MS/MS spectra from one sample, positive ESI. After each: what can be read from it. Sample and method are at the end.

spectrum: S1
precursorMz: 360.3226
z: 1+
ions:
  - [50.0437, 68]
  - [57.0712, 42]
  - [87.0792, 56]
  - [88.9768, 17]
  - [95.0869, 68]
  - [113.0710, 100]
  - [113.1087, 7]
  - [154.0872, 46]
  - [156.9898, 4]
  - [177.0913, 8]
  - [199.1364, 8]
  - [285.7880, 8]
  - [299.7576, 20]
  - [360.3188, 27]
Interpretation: By mass alone: 154.0872 C8H12NO2+, 113.0710 C5H9N2O+.

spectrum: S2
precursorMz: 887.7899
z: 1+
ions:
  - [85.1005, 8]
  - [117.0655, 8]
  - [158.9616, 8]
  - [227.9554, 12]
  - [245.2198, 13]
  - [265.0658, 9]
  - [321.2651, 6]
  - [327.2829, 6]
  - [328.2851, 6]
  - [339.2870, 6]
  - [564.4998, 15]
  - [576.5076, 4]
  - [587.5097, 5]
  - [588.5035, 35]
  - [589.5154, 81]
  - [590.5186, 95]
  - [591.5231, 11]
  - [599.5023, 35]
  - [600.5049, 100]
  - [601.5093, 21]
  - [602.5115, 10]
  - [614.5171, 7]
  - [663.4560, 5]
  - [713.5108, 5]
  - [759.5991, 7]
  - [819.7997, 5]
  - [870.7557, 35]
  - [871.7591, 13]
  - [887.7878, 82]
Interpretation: By mass alone: 117.0655 C4H9N2O2+, 85.1005 C6H13+.

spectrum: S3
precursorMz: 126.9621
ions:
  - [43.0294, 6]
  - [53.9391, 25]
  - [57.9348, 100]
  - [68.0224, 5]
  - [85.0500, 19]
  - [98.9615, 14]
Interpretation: Likely inorganic or metal-containing ion. Estimated probability 0.80.

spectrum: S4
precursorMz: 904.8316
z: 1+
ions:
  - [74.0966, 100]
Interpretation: Best ion formula, uncertain: C57H110NO6+. Estimated probability 0.83.

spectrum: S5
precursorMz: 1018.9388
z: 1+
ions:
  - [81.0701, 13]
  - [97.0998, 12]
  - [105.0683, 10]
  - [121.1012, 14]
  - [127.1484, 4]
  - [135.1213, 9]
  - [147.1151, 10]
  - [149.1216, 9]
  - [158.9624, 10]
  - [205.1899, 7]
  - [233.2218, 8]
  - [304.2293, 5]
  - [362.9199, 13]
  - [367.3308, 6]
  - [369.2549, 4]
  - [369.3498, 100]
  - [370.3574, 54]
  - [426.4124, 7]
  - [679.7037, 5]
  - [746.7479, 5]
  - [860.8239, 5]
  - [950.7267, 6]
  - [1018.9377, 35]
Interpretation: By mass alone: 121.1012 C9H13+, 81.0701 C6H9+.

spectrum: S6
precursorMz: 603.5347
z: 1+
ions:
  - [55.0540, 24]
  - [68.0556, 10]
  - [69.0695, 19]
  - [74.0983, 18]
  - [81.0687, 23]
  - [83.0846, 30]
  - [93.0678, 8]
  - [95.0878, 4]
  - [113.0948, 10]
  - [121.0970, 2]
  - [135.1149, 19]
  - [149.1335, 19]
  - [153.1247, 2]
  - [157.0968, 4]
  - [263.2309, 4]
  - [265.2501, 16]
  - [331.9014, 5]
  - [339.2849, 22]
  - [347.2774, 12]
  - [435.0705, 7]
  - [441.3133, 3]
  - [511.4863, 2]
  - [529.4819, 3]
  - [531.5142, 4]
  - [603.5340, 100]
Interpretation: Ion formula C39H71O4+; adduct and structure open.

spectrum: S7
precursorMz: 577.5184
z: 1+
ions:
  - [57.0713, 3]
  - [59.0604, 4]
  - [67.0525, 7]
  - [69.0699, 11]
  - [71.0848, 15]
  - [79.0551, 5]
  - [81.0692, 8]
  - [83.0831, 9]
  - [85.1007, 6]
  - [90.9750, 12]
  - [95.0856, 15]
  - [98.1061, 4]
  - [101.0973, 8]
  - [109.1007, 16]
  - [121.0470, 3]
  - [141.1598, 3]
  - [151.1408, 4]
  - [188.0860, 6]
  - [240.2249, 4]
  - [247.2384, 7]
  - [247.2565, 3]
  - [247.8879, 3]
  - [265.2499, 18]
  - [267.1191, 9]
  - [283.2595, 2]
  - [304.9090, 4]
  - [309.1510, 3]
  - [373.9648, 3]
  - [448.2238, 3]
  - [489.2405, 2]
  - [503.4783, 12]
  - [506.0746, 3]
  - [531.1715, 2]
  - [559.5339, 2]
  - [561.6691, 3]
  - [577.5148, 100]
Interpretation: Ion formula C37H69O4+; adduct and structure open.

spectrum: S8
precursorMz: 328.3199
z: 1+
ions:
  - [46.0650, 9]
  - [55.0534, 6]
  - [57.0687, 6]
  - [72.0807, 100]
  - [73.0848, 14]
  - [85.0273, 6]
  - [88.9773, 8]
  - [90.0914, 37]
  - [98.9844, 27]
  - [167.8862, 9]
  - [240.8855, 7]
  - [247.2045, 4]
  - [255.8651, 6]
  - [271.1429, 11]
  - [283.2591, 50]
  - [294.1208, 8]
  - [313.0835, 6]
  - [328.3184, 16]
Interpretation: By mass alone: 90.0914 C4H12NO+, 72.0807 C4H10N+, 57.0687 C4H9+, 55.0534 C4H7+, 46.0650 C2H8N+.

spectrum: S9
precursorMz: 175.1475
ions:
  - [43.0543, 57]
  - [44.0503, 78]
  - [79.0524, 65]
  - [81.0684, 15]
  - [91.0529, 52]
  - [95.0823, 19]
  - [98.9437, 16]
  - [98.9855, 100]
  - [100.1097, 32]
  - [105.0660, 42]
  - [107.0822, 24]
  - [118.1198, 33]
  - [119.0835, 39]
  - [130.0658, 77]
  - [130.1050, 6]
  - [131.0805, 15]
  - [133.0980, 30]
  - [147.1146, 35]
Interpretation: Best ion formula, uncertain: C13H19+. The call may need more than this one scan. Much of the strong signal is not assigned to this ion.

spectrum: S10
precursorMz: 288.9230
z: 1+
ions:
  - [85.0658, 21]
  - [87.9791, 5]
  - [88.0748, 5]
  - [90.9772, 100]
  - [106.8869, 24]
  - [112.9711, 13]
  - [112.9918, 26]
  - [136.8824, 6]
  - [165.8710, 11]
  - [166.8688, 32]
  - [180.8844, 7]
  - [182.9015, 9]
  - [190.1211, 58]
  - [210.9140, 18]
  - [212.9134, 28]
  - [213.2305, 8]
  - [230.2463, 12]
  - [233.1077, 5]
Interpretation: By mass alone: 88.0748 C4H10NO+, 85.0658 C5H9O+.

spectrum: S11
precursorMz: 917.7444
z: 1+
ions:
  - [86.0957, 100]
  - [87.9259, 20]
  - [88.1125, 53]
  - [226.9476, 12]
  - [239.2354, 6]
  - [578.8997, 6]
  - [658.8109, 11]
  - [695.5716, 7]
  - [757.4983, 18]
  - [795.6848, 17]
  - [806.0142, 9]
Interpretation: By mass alone: 88.1125 C5H14N+, 86.0957 C5H12N+. Possible markers: 86.0957 (leucine or isoleucine immonium).

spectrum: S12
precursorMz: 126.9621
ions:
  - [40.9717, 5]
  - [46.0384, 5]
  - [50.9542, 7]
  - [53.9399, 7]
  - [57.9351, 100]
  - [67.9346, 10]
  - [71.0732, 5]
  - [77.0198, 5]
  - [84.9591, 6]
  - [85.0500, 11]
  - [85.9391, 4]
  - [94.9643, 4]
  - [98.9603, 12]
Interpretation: Likely inorganic or metal-containing ion. Estimated probability 0.80.

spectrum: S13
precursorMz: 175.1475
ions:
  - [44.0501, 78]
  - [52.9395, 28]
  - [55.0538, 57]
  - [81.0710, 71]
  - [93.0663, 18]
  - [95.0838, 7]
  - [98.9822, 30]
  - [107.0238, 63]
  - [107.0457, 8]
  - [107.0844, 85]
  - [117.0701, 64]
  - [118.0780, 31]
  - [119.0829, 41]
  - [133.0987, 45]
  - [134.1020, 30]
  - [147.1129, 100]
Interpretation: Best ion formula, uncertain: C13H19+. The call may need more than this one scan. Much of the strong signal is not assigned to this ion.

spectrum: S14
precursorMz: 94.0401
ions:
  - [41.0397, 28]
  - [52.0191, 9, "C3H2N+ loss of CH2N2"]
  - [53.0387, 13]
  - [67.0287, 100, "C3H3N2+ loss of HCN"]
  - [67.0507, 14]
  - [77.0373, 28]
  - [94.0400, 25, "C4H4N3+ (precursor)"]
Interpretation: Ion C4H4N3+, likely [M+H]+ of C4H3N3; structure open. This scan alone may not settle the call. Estimated probability 0.92.
Chance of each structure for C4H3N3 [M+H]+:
2-(cyanomethylideneamino)acetonitrile, N#CC=NCC#N, p=8%
1H-imidazole-5-carbonitrile, N#Cc1cnc[nH]1, p=4%
2-(aminomethylidene)propanedinitrile, N#CC(C#N)=CN, p=3%
something else, p=85%

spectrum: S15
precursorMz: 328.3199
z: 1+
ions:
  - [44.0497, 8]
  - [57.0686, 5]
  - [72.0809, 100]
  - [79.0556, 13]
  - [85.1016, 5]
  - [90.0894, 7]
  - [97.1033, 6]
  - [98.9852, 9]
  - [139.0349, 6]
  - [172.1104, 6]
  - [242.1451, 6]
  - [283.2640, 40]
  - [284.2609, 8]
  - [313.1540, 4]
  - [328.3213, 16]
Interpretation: Candidate ion formulas, none certain: C20H42NO2+, score 0.63. The first would be C20H41NO2 as [M+H]+. Assuming C20H42NO2+: fragments: 283.2640 C18H35O2+, 85.1016 C6H13+, 72.0809 C4H10N+, 57.0686 C4H9+, 44.0497 C2H6N+.

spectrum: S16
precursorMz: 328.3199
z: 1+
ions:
  - [45.0337, 15, "C2H5O+"]
  - [70.0655, 6, "C4H8N+"]
  - [72.0817, 100, "C4H10N+"]
  - [83.0120, 12]
  - [85.1003, 16, "C6H13+"]
  - [90.0901, 57, "C4H12NO+"]
  - [97.0646, 6, "C6H9O+"]
  - [97.0990, 6]
  - [98.9835, 14]
  - [123.1129, 5]
  - [150.0908, 12]
  - [166.9243, 6]
  - [182.0951, 9]
  - [251.0919, 9]
  - [254.8682, 6]
  - [255.1062, 7]
  - [269.1341, 13]
  - [280.1084, 4]
  - [282.0656, 6]
  - [283.2647, 50, "C18H35O2+ loss of C2H7N"]
  - [286.9300, 5]
  - [295.1308, 5]
  - [328.3195, 33, "C20H42NO2+ (precursor)"]
Interpretation: Ion C20H42NO2+, likely [M+H]+ of C20H41NO2; structure open. Estimated probability 0.78.
Chance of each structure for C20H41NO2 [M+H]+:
N-(4-hydroxybutyl)hexadecanamide, CCCCCCCCCCCCCCCC(=O)NCCCCO, p=13%
something else, p=87%

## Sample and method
Organism: Homo sapiens
Acquired on: 6545 Q-TOF LC/MS
Study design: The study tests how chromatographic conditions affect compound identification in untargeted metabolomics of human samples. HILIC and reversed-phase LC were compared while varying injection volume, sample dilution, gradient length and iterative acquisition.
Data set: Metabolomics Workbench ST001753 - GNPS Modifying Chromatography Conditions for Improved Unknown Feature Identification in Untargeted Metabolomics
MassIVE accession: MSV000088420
